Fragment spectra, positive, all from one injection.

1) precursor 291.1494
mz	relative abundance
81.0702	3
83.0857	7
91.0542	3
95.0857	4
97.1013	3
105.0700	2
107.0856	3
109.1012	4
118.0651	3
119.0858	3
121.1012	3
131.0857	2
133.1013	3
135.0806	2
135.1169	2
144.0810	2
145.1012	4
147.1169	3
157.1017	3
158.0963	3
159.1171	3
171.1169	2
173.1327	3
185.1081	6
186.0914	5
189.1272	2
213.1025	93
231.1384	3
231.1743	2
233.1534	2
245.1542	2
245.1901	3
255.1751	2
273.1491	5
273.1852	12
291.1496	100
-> Best ion formula, uncertain: C19H19N2O+. Confidence 0.57. Retention time: 9.5 min.
Assigned peaks: 83.0857 C6H11+; 95.0857 C7H11+ (C12H8N2O lost); 109.1012 C8H13+ (C11H6N2O lost); 185.1081 C12H13N2+ (C7H6O lost); 186.0914 C12H12NO+ (C7H7N lost); 213.1025 C13H13N2O+ (C6H6 lost); 291.1496 C19H19N2O+ (precursor)
Ranked candidates for C19H18N2O [M+H]+: 0.38 Sorazinone B, Cc1nc(Cc2ccccc2)c(=O)[nH]c1Cc1ccccc1; 0.62 something else

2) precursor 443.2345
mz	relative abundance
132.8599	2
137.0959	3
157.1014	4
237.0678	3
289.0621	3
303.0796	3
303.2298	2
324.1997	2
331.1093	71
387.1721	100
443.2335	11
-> Mass differences fit C4H8 to 387.1721. Ranked ion formulas (unconfirmed): C26H36O4P+ (score 0.53, explains 82%). The first would be C26H35O4P as [M+H]+. Assuming C26H36O4P+: fragment formulas: 387.1721 C22H28O4P+, 331.1093 C18H20O4P+. Retention time: 12.1 min.

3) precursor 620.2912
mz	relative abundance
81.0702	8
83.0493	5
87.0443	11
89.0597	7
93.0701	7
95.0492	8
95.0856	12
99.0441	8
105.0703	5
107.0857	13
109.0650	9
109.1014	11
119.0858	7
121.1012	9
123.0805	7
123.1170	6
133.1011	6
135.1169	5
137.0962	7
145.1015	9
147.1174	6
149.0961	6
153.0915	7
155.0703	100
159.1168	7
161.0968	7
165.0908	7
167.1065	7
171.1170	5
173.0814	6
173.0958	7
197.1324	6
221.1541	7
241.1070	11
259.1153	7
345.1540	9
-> [M+NH4]+ of C28H42O14; a weak lead is CC1CC(=O)OC(C)CC(=O)OC(C)CC(=O)OC(C)CC(=O)OC(C)CC(=O)OC(C)CC(=O)OC(C)CC(=O)O1 or something close to it. Confidence 0.51. Retention time: 10.1 min.
Assigned peaks: 81.0702 C6H9+; 83.0493 C5H7O+; 87.0443 C4H7O2+; 89.0597 C4H9O2+; 93.0701 C7H9+; 95.0492 C6H7O+; 95.0856 C7H11+; 99.0441 C5H7O2+; 105.0703 C8H9+; 107.0857 C8H11+; 109.0650 C7H9O+; 109.1014 C8H13+; 119.0858 C9H11+; 121.1012 C9H13+; 123.0805 C8H11O+; 123.1170 C9H15+; 133.1011 C10H13+; 135.1169 C10H15+; 137.0962 C9H13O+; 145.1015 C11H13+; 147.1174 C11H15+; 149.0961 C10H13O+; 153.0915 C9H13O2+; 155.0703 C8H11O3+; 159.1168 C12H15+; 161.0968 C11H13O+; 165.0908 C10H13O2+; 167.1065 C10H15O2+; 171.1170 C13H15+; 173.0814 C8H13O4+; 173.0958 C12H13O+; 197.1324 C15H17+; 221.1541 C14H21O2+; 241.1070 C12H17O5+; 345.1540 C16H25O8+
Ranked candidates for C28H42O14 [M+NH4]+: 0.42 CC1CC(=O)OC(C)CC(=O)OC(C)CC(=O)OC(C)CC(=O)OC(C)CC(=O)OC(C)CC(=O)OC(C)CC(=O)O1; 0.03 CCC1OC(=O)C(CC)OC(=O)C(CC)OC(=O)C(CC)OC(=O)C(CC)OC(=O)C(CC)OC(=O)C(CC)OC1=O; 0.55 something else

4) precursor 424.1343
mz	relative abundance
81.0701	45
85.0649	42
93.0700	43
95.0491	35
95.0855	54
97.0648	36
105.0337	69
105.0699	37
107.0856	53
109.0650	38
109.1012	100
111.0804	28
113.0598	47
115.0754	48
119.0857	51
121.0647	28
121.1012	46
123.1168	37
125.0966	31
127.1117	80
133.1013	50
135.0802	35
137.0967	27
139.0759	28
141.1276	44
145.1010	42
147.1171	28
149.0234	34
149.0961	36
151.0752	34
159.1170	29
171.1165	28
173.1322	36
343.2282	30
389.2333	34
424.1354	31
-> Low-mass fragments fit 173.1322 C13H17+, 171.1165 C13H15+, 159.1170 C12H15+, 149.0961 C10H13O+, 147.1171 C11H15+, 145.1010 C11H13+, 141.1276 C9H17O+, 139.0759 C8H11O2+, 135.0802 C9H11O+, 133.1013 C10H13+, 127.1117 C8H15O+, 125.0966 C8H13O+, 123.1168 C9H15+, 121.1012 C9H13+, 121.0647 C8H9O+, 119.0857 C9H11+, 115.0754 C6H11O2+, 113.0598 C6H9O2+, 111.0804 C7H11O+, 109.1012 C8H13+, 109.0650 C7H9O+, 107.0856 C8H11+, 105.0699 C8H9+, 97.0648 C6H9O+, 95.0855 C7H11+, 95.0491 C6H7O+, 93.0700 C7H9+, 85.0649 C5H9O+, 81.0701 C6H9+. Ranked ion formulas (unconfirmed): C30H18NO2+ (score 0.17, explains 100%). Retention time: 9.7 min.

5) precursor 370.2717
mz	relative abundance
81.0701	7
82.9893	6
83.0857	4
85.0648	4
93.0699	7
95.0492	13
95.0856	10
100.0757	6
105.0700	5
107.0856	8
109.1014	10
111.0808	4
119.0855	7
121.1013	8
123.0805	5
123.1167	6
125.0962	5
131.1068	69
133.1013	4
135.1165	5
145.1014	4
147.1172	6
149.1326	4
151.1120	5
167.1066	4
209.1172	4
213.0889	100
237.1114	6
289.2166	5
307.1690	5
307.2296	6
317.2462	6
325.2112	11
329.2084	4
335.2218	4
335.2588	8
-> Low-mass fragments fit 147.1172 C11H15+, 135.1165 C10H15+, 131.1068 C7H15O2+, 123.1167 C9H15+, 121.1013 C9H13+, 119.0855 C9H11+, 109.1014 C8H13+, 107.0856 C8H11+, 105.0700 C8H9+, 100.0757 C5H10NO+, 95.0856 C7H11+, 95.0492 C6H7O+, 93.0699 C7H9+, 81.0701 C6H9+. Retention time: 10.2 min.

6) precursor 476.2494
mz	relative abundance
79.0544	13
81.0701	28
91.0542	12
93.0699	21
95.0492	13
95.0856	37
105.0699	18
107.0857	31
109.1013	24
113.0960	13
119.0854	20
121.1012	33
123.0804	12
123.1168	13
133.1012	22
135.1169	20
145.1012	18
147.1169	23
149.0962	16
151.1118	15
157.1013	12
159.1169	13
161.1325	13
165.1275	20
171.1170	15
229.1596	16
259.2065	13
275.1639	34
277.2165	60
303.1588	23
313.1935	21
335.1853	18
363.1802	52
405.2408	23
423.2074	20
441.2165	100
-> Low-mass fragments fit 171.1170 C13H15+, 165.1275 C11H17O+, 161.1325 C12H17+, 159.1169 C12H15+, 157.1013 C12H13+, 151.1118 C10H15O+, 149.0962 C10H13O+, 147.1169 C11H15+, 145.1012 C11H13+, 135.1169 C10H15+, 133.1012 C10H13+, 123.1168 C9H15+, 123.0804 C8H11O+, 121.1012 C9H13+, 119.0854 C9H11+, 113.0960 C7H13O+, 109.1013 C8H13+, 107.0857 C8H11+, 105.0699 C8H9+, 95.0856 C7H11+, 95.0492 C6H7O+, 93.0699 C7H9+, 91.0542 C7H7+, 81.0701 C6H9+, 79.0544 C6H7+. Retention time: 9.7 min.

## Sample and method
Source given for the study: environmental samples
MS platform: Q Exactive
Study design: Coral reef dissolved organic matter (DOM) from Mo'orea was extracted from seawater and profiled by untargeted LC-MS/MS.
Method: Q Exactive LC-MS/MS, PPL extract
Material: seawater DOM (PPL extract)
Setting: coral reef, Mo'orea
Study: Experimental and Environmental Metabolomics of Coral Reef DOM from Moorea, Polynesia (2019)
